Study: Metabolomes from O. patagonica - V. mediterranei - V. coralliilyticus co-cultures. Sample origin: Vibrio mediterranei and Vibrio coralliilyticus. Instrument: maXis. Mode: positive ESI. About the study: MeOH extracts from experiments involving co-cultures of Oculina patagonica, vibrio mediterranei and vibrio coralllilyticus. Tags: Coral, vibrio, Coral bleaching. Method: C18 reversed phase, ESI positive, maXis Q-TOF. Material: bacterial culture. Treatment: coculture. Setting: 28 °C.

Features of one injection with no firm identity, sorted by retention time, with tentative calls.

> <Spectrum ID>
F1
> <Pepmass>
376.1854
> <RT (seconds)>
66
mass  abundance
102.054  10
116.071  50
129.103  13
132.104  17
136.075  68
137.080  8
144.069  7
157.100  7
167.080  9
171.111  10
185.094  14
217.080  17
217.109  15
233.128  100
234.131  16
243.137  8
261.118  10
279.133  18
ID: [M+H]+ of C19H25N3O5; a weak lead is Tyr-Pro-Pro, NC(Cc1ccc(O)cc1)C(=O)N1CCCC1C(=O)N1CCCC1C(=O)O or something close to it. Estimated probability 0.51.
Peak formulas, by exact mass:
  279.133: C14H19N2O4+
  243.137: C16H19O2+
  233.128: C13H17N2O2+
  185.094: C8H13N2O3+
  136.075: C8H10NO+
  129.103: C6H13N2O+
  116.071: C5H10NO2+
  102.054: C4H8NO2+
Structure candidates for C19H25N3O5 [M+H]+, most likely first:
  Pro-Tyr-Pro, O=C(NC(Cc1ccc(O)cc1)C(=O)N1CCCC1C(=O)O)C1CCCN1 (21%)
  Tyr-Pro-Pro, NC(Cc1ccc(O)cc1)C(=O)N1CCCC1C(=O)N1CCCC1C(=O)O (11%)
  NC(Cc1ccc(OC(=O)C2CCCN2)cc1)C(=O)OC(=O)C1CCCN1 (4%)
  other (64%)

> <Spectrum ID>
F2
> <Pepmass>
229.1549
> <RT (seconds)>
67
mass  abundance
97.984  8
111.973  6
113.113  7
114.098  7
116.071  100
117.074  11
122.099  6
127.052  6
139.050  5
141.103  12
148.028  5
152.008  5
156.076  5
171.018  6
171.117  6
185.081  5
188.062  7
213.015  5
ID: Best ion formula, uncertain: C11H21N2O3+. Estimated probability 0.57.
Peak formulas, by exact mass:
  141.103: C7H13N2O+
  127.052: C5H7N2O2+
  116.071: C5H10NO2+

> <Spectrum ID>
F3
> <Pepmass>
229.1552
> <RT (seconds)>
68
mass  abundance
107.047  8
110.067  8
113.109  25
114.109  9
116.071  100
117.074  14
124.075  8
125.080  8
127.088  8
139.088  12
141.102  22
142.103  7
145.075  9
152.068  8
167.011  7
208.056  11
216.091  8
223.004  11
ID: Ion C11H21N2O3+, likely [M+H]+ of C11H20N2O3; structure open. Estimated probability 0.82.
Peak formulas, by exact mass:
  141.102: C7H13N2O+
  139.088: C7H11N2O+
  127.088: C6H11N2O+
  124.075: C7H10NO+
  116.071: C5H10NO2+
  113.109: C6H13N2+
  107.047: C2H7N2O3+
